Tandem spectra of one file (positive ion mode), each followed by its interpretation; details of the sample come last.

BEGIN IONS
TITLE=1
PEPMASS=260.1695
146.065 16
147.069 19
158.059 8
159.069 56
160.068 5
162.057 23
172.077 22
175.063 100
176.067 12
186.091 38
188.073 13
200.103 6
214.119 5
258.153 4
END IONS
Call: Likely calcium adduct ion: CaC15H26N+. (p = 0.70). Retention 207 s.

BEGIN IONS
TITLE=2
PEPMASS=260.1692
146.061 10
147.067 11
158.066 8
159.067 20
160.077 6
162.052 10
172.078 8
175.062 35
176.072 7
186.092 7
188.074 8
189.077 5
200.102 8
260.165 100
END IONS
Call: Likely calcium adduct ion: CaC15H26N+. (p = 0.70). Retention 190 s.

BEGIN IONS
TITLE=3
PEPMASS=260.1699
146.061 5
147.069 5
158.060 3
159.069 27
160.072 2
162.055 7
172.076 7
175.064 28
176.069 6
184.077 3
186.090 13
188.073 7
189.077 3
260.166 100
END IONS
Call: Likely calcium adduct ion: CaC15H26N+. (p = 0.82). Retention 220 s.

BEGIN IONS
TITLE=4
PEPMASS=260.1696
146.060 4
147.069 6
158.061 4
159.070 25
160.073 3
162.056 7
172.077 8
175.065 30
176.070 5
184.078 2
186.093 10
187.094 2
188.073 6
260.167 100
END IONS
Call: Likely calcium adduct ion: CaC15H26N+. (p = 0.82). Retention 232 s.

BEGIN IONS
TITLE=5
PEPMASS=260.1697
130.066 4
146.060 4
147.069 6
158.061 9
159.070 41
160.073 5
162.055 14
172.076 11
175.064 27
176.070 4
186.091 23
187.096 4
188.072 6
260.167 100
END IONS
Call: Likely calcium adduct ion: CaC15H26N+. (p = 0.82). Retention 228 s.

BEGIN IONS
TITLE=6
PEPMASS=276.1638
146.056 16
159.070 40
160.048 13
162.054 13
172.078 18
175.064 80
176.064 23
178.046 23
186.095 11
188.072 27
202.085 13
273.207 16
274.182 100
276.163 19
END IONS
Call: Likely calcium adduct ion: CaC15H26NO+. A better scan would help confirm this. (p = 0.71). Retention 245 s.

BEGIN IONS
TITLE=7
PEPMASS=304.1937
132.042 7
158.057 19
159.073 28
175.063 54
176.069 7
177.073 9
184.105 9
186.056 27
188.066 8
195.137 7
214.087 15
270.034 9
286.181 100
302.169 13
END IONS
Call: Best ion formula, uncertain: C18H26NO3+. A better scan would help confirm this. (p = 0.87). Retention 243 s.
Fragment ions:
  195.137 = C12H19O2+
  286.181 = C18H24NO2+ loss of H2O

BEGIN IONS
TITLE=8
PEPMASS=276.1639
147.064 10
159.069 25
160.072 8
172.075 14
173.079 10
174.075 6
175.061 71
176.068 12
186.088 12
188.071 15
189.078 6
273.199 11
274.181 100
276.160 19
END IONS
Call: Likely formula C16H21NO3 ([M+H]+, ion C16H22NO3+). Retention 249 s.

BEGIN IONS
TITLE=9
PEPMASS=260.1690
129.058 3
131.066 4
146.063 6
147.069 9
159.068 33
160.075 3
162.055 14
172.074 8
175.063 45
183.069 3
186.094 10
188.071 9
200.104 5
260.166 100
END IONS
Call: Likely calcium adduct ion: CaC15H26N+. (p = 0.70). Retention 196 s.

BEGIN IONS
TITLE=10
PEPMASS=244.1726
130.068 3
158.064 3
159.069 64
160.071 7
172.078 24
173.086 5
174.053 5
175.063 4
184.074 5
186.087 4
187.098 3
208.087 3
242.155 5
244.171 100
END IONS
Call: Best ion formula, uncertain: C16H22NO+. A better scan would help confirm this. (p = 0.72). Retention 226 s.

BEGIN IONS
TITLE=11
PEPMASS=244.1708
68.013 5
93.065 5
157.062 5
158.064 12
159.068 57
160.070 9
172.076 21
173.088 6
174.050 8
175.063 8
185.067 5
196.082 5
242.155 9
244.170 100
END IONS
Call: Likely formula C16H21NO ([M+H]+, ion C16H22NO+). A better scan would help confirm this. (p = 0.77). Retention 215 s.
Fragment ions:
  68.013 = C3H2NO+
  172.076 = C11H10NO+ loss of C5H12
  244.170 = C16H22NO+ (precursor)
Ranked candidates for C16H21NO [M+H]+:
  9% HHQ, CCCCCCCc1cc(=O)c2ccccc2[nH]1
  4% 2-(5-methylhexyl)-1H-quinolin-4-one, CC(C)CCCCc1cc(=O)c2ccccc2[nH]1
  87% something else

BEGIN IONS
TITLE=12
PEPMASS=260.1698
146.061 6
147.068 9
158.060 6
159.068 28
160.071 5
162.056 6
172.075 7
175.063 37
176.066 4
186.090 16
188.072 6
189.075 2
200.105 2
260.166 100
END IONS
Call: Likely calcium adduct ion: CaC15H26N+. (p = 0.82). Retention 222 s.

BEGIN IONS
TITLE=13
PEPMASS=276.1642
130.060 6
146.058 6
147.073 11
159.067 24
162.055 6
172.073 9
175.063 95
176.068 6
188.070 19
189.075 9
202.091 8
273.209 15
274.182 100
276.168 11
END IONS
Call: Likely calcium adduct ion: CaC15H26NO+. A better scan would help confirm this. (p = 0.66). Retention 253 s.

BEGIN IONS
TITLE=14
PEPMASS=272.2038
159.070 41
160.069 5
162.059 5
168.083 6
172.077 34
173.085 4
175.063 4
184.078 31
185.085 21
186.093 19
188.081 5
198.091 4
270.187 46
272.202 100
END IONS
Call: Best ion formula, uncertain: C18H26NO+. A better scan would help confirm this. Retention 243 s.

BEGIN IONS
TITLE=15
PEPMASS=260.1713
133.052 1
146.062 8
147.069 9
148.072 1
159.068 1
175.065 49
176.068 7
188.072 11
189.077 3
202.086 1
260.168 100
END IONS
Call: Likely calcium adduct ion: CaC15H26N+. A better scan would help confirm this. (p = 0.69). Retention 251 s.

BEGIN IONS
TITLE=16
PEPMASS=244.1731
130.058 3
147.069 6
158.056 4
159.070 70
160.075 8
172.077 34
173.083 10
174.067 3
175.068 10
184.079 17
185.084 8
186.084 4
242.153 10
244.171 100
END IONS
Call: [M+H]+ of C16H21NO: HHQ, CCCCCCCc1cc(=O)c2ccccc2[nH]1. Retention 232 s.

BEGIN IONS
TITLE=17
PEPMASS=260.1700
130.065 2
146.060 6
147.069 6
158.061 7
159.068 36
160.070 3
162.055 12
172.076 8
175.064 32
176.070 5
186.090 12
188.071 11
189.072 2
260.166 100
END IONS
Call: Likely calcium adduct ion: CaC15H26N+. (p = 0.82). Retention 209 s.

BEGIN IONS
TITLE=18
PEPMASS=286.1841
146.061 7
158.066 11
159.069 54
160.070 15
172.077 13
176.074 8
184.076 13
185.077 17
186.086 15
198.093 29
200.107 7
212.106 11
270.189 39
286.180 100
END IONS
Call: Likely formula C18H23NO2 ([M+H]+, ion C18H24NO2+). A better scan would help confirm this. (p = 0.79). Retention 226 s.
Fragment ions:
  146.061 = C9H8NO+
  172.077 = C11H10NO+
  184.076 = C12H10NO+
  198.093 = C13H12NO+ loss of C5H12O
  200.107 = C13H14NO+ loss of C5H10O
  212.106 = C14H14NO+ loss of C4H10O
  286.180 = C18H24NO2+ (precursor)
Ranked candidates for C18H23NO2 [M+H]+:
  23% CCCCCC=CCc1c(C)c(O)c2ccccc2[n+]1[O-]
  77% something else

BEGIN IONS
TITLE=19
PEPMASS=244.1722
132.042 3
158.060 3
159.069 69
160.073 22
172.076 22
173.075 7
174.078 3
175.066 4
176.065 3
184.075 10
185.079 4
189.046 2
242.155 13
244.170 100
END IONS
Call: Best ion formula, uncertain: C16H22NO+. A better scan would help confirm this. (p = 0.77). Retention 222 s.
Fragment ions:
  158.060 = C10H8NO+ loss of C6H14
  172.076 = C11H10NO+ loss of C5H12
  244.170 = C16H22NO+ (precursor)

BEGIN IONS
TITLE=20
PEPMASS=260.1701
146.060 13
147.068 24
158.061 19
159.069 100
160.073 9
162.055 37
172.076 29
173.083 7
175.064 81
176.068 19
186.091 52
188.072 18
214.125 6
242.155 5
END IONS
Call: Likely calcium adduct ion: CaC15H26N+. (p = 0.70). Retention 241 s.

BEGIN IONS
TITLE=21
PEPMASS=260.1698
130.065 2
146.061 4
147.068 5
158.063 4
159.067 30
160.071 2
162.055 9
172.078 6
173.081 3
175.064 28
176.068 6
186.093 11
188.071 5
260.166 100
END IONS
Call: Likely calcium adduct ion: CaC15H26N+. (p = 0.82). Retention 211 s.

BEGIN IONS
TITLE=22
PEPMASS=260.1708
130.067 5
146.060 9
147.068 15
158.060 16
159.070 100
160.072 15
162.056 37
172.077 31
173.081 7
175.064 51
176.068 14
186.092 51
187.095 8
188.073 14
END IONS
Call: Likely calcium adduct ion: CaC15H26N+. (p = 0.70). Retention 243 s.

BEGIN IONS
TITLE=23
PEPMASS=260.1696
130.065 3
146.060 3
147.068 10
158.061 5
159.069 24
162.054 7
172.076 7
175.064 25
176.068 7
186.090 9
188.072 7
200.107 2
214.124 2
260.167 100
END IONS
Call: Likely calcium adduct ion: CaC15H26N+. (p = 0.82). Retention 217 s.

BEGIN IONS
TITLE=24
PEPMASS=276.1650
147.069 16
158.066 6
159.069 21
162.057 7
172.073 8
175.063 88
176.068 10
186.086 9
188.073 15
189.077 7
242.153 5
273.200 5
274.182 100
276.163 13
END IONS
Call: Likely calcium adduct ion: CaC15H26NO+. A better scan would help confirm this. (p = 0.69). Retention 251 s.

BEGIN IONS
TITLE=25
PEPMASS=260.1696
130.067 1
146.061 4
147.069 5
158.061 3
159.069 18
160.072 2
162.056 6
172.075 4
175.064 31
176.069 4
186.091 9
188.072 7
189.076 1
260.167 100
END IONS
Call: Likely calcium adduct ion: CaC15H26N+. (p = 0.82). Retention 238 s.

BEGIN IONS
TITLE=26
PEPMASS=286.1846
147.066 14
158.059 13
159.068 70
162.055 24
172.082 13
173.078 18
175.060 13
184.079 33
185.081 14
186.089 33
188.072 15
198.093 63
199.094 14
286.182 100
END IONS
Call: Tentatively 1-hydroxy-2-(non-1-en-1-yl)quinolin-4-one, CCCCCCCC=Cc1cc(=O)c2ccccc2n1O (C18H23NO2, [M+H]+). Class: Quinolines and derivatives. (p = 0.52). Retention 237 s.
Fragment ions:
  158.059 = C10H8NO+
  162.055 = C9H8NO2+
  186.089 = C12H12NO+
  188.072 = C11H10NO2+ loss of C7H14
  198.093 = C13H12NO+ loss of C5H12O
  286.182 = C18H24NO2+ (precursor)
Ranked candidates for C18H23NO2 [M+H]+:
  52% 1-hydroxy-2-(non-1-en-1-yl)quinolin-4-one, CCCCCCCC=Cc1cc(=O)c2ccccc2n1O
  9% CCCCCC=CCc1c(C)c(O)c2ccccc2[n+]1[O-]
  39% something else

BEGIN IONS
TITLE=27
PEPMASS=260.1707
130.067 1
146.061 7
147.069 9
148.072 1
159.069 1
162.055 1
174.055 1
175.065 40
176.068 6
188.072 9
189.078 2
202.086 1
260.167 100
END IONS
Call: Likely calcium adduct ion: CaC15H26N+. A better scan would help confirm this. (p = 0.79). Retention 253 s.

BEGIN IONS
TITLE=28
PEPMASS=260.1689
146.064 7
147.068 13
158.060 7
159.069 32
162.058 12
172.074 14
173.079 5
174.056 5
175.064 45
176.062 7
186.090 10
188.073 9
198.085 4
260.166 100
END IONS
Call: Likely calcium adduct ion: CaC15H26N+. (p = 0.70). Retention 198 s.

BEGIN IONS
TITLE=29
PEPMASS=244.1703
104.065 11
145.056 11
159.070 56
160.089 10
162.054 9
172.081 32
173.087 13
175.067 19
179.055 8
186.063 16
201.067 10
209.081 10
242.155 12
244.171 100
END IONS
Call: Best ion formula, uncertain: C16H22NO+. Much of the strong signal is not assigned to this ion. Retention 203 s.

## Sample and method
Organism or sample type: Pseudomonas aeruginosa
MS platform: microTOF LC
Preparation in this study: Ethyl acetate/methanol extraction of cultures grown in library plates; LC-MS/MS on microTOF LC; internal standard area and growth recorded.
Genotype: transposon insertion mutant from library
Extract: ethyl acetate/methanol
Strain: PA14
Title: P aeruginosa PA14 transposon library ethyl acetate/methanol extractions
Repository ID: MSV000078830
